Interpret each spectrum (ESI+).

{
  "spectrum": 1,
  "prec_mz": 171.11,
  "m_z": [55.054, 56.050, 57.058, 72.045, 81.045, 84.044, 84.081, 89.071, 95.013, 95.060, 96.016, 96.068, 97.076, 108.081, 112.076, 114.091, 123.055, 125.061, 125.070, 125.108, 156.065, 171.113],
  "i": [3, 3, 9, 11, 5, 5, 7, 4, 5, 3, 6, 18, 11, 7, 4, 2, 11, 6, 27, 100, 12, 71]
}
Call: Fragments with one fitting formula: 97.076 C5H9N2+. Eluted at 7.6 min.

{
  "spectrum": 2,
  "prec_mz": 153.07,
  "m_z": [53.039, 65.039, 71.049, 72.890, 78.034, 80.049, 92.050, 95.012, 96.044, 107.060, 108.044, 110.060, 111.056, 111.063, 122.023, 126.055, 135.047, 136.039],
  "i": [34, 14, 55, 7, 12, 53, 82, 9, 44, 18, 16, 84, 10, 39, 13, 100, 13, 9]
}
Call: Not annotated. Eluted at 7.6 min.

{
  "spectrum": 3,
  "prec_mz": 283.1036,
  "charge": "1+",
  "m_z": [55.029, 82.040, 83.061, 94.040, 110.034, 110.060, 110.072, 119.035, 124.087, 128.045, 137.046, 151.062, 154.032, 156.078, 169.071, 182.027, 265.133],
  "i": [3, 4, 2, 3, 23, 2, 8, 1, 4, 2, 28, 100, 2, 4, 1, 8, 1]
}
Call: Fragments with one fitting formula: 137.046 C5H5N4O+, 110.072 C5H8N3+, 110.034 C4H4N3O+. Eluted at 7.6 min.

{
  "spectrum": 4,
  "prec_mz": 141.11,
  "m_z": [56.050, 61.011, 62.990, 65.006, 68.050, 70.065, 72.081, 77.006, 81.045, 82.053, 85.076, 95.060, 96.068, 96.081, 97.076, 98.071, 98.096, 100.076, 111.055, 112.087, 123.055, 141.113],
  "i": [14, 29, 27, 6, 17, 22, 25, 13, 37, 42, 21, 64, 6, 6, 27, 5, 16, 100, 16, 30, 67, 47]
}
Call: Fragments with one fitting formula: 72.081 C4H10N+. Eluted at 7.7 min.

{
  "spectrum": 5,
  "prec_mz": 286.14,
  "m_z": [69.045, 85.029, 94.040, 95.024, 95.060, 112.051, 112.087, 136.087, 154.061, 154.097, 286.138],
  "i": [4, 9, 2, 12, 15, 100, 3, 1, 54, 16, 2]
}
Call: Fragments with one fitting formula: 154.097 C7H12N3O+, 154.061 C6H8N3O2+, 112.051 C4H6N3O+. Eluted at 7.7 min.

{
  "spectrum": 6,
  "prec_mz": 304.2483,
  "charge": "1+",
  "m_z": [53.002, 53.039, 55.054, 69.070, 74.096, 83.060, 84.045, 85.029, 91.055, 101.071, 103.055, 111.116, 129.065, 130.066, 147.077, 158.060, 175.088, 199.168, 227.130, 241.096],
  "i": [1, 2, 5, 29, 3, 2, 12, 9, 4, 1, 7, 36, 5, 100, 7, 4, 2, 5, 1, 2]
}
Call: Fragments with one fitting formula: 111.116 C8H15+, 84.045 C4H6NO+, 69.070 C5H9+. Eluted at 7.7 min.

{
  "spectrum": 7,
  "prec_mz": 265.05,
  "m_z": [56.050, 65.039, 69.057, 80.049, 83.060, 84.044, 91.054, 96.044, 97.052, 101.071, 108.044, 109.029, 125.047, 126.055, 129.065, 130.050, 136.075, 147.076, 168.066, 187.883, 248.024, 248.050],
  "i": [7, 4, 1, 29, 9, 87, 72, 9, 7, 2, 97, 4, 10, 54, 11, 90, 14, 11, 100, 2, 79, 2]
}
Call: Fragments with one fitting formula: 168.066 C8H10NO3+, 130.050 C5H8NO3+, 108.044 C6H6NO+. Eluted at 7.7 min.

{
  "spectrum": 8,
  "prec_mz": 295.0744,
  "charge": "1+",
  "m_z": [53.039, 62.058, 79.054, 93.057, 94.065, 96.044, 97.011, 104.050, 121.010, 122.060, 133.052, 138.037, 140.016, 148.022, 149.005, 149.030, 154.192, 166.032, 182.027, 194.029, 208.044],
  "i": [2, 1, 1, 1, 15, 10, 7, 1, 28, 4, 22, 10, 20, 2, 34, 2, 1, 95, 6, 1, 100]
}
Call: Fragments with one fitting formula: 96.044 C5H6NO+, 94.065 C6H8N+. Eluted at 7.7 min.

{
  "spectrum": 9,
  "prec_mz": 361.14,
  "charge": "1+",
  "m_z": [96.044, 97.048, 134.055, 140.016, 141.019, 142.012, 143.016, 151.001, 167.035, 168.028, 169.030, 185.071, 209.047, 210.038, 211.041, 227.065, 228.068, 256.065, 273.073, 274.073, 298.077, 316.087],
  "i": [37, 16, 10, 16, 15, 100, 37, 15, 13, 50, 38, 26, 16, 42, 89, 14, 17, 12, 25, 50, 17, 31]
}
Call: Fragments with one fitting formula: 96.044 C5H6NO+. Eluted at 7.7 min.

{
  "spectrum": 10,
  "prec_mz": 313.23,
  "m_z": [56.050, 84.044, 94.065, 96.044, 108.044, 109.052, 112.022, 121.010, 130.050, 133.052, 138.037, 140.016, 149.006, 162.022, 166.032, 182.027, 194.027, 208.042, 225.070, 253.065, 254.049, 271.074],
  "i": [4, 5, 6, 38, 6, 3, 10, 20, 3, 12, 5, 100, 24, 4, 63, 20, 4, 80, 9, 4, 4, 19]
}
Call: Fragments with one fitting formula: 108.044 C6H6NO+, 96.044 C5H6NO+, 94.065 C6H8N+. Eluted at 7.7 min.

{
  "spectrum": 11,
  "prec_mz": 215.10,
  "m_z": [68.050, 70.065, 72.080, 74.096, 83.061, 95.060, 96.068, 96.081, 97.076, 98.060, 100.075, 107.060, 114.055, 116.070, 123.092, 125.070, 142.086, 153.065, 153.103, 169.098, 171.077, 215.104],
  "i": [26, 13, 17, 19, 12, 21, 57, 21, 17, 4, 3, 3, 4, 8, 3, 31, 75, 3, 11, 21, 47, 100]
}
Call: Fragments with one fitting formula: 171.077 C7H11N2O3+, 74.096 C4H12N+, 72.080 C4H10N+. Eluted at 7.7 min.

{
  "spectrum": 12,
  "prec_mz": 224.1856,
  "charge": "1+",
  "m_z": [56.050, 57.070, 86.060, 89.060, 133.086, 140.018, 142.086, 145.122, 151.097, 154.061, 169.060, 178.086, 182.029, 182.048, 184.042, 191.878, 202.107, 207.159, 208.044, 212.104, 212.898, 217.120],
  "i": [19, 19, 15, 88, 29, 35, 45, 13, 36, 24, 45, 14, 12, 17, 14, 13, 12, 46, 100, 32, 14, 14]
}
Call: Unassigned. Eluted at 7.7 min.

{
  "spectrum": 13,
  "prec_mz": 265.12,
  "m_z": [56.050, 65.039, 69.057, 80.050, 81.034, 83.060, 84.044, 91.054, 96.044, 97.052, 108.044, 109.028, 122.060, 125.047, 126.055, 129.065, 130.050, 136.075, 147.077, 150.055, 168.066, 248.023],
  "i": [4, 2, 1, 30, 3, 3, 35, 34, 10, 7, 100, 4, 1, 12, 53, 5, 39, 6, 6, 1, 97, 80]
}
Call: Fragments with one fitting formula: 168.066 C8H10NO3+, 126.055 C6H8NO2+, 108.044 C6H6NO+. Eluted at 7.7 min.

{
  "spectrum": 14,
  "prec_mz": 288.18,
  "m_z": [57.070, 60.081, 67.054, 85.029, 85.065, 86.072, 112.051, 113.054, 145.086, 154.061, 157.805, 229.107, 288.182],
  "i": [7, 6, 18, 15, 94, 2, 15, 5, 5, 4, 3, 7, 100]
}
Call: Fragments with one fitting formula: 85.065 C5H9O+, 85.029 C4H5O2+, 67.054 C5H7+. Eluted at 7.7 min.

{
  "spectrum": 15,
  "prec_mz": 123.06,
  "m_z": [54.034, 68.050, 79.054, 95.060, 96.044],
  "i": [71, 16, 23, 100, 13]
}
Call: No confident match or formula. Eluted at 7.7 min.

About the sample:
Source: Homo sapiens
MS platform: Q Exactive
Material: urine
Smoking: ExSmoker
Method: pHILIC, Q Exactive, positive mode MS/MS
Extract: chloroform/methanol/water (1:3:1)
Clinical group: resistant hypertension patients
Title: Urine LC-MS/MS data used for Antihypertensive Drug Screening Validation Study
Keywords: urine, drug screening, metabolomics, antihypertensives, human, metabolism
